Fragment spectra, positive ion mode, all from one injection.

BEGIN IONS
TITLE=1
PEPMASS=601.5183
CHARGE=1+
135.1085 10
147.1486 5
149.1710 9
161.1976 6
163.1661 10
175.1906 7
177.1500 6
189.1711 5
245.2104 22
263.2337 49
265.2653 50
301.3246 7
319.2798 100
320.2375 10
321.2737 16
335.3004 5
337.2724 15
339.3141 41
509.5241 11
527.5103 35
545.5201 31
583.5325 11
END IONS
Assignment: Ion formula probably C39H69O4+. RT 1637 s.

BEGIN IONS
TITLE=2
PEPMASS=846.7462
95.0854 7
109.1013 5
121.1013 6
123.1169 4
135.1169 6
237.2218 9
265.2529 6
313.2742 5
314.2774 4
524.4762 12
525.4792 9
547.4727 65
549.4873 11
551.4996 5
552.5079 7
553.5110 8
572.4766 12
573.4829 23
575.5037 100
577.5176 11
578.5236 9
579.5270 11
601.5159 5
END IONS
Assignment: Ion formula probably C53H98NO6+. RT 1627 s.

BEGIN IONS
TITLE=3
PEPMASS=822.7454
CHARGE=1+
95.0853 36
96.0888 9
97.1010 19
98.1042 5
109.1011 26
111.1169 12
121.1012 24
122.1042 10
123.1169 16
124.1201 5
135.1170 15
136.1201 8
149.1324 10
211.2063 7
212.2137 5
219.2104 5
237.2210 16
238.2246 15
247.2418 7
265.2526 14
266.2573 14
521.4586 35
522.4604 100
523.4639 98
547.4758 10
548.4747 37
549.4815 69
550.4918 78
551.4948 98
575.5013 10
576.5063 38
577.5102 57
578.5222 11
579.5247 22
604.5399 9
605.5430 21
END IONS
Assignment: The ion is C51H98NO6+. The selected precursor is its M+2 isotope peak. RT 1631 s.

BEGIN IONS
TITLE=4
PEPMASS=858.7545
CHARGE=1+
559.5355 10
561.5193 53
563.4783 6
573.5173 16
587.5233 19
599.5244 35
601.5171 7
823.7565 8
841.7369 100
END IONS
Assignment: Ion formula probably C54H100NO6+. RT 1624 s.

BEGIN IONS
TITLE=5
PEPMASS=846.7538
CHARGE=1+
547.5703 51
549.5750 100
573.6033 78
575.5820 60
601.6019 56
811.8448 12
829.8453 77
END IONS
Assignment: The ion is C53H100NO6+. This scan alone may not settle the call. RT 1635 s.

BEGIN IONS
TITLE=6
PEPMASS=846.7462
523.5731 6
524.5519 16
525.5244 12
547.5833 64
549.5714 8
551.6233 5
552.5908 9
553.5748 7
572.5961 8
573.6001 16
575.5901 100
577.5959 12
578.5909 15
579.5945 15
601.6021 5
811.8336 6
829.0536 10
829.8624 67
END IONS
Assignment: Ion formula probably C53H98NO6+. The selected precursor is its M+2 isotope peak. RT 1628 s.

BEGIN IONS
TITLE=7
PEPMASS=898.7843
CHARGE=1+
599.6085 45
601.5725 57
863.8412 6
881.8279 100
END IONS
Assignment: The ion is C57H104NO6+. This scan alone may not settle the call. RT 1639 s.

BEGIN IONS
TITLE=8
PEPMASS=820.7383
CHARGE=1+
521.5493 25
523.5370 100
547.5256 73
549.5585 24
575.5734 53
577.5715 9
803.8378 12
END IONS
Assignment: Ion formula probably C51H98NO6+. This scan alone may not settle the call. RT 1639 s.

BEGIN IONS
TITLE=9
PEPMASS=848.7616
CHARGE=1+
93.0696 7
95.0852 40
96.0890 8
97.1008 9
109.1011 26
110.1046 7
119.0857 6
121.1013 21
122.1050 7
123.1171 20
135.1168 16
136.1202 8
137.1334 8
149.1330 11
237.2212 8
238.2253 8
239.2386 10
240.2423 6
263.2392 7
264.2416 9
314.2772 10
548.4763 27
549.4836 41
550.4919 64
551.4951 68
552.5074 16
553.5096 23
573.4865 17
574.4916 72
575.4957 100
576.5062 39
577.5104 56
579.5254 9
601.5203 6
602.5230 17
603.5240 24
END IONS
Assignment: The ion is C53H100NO6+. The selected precursor is its M+2 isotope peak. RT 1643 s.

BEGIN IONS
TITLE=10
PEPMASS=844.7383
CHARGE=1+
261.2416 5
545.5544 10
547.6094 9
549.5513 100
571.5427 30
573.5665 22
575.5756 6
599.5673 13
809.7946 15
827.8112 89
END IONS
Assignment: Ion formula probably C53H98NO6+. RT 1619 s.

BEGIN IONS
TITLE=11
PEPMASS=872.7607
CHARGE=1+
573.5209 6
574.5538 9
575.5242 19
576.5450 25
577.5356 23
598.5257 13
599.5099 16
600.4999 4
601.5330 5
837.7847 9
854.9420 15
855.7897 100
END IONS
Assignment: Ion formula probably C55H100NO6+. The selected precursor is its M+2 isotope peak. RT 1619 s.

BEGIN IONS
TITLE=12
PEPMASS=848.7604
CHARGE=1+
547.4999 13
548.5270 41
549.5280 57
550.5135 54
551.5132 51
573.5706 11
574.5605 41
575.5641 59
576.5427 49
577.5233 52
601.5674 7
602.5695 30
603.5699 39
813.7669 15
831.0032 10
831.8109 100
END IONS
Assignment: Ion formula probably C53H100NO6+. The selected precursor is its M+2 isotope peak. RT 1634 s.

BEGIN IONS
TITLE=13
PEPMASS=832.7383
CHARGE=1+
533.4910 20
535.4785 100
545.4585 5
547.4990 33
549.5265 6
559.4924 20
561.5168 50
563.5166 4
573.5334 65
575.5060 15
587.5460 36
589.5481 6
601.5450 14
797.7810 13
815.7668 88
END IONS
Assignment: The ion is C52H98NO6+. RT 1621 s.

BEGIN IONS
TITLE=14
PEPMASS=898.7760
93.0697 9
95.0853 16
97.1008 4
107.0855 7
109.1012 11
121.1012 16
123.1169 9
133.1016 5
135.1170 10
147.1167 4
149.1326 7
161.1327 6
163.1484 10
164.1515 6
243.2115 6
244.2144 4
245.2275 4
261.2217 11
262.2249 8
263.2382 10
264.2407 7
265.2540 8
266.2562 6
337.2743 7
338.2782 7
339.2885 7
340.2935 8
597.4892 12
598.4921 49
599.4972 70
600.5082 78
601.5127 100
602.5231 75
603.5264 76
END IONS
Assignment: The ion is C57H102NO6+. The selected precursor is its M+2 isotope peak. RT 1621 s.

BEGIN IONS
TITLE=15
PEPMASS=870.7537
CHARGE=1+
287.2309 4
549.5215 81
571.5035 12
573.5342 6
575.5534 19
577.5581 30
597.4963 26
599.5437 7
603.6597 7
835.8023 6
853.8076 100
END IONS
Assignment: Ion formula probably C55H100NO6+. RT 1630 s.

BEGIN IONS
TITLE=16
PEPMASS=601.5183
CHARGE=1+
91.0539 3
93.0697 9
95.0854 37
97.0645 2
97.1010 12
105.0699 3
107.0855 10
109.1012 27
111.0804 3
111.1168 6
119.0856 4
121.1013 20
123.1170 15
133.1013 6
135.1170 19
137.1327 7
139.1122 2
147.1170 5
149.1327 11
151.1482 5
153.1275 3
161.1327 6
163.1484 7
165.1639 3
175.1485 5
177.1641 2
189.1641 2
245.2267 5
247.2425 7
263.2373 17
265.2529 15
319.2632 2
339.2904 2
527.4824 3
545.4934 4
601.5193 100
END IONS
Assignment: Ion formula probably C39H69O4+. RT 1637 s.
Assigned peaks: 601.5193 precursor | 545.4934 C36H65O3+ loss of C3H4O | 527.4824 C36H63O2+ loss of C3H6O2 | 339.2904 C21H39O3+ | 319.2632 C21H35O2+ | 265.2529 C18H33O+ | 263.2373 C18H31O+ | 247.2425 C18H31+ | 245.2267 C18H29+ | 189.1641 C14H21+ | 177.1641 C13H21+ | 175.1485 C13H19+ | 165.1639 C12H21+ | 163.1484 C12H19+ | 161.1327 C12H17+ | 153.1275 C10H17O+ | 151.1482 C11H19+ | 149.1327 C11H17+ | 147.1170 C11H15+ | 139.1122 C9H15O+ | 137.1327 C10H17+ | 135.1170 C10H15+ | 133.1013 C10H13+ | 123.1170 C9H15+ | 121.1013 C9H13+ | 119.0856 C9H11+ | 111.1168 C8H15+ | 111.0804 C7H11O+ | 109.1012 C8H13+ | 107.0855 C8H11+ | 105.0699 C8H9+ | 97.1010 C7H13+ | 97.0645 C6H9O+ | 95.0854 C7H11+ | 93.0697 C7H9+ | 91.0539 C7H7+

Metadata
Species: Homo sapiens
Acquired on: LTQ Velos ETD
Clinical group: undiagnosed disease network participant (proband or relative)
Material: blood plasma
Method: LC-MS/MS lipidomics positive mode
Data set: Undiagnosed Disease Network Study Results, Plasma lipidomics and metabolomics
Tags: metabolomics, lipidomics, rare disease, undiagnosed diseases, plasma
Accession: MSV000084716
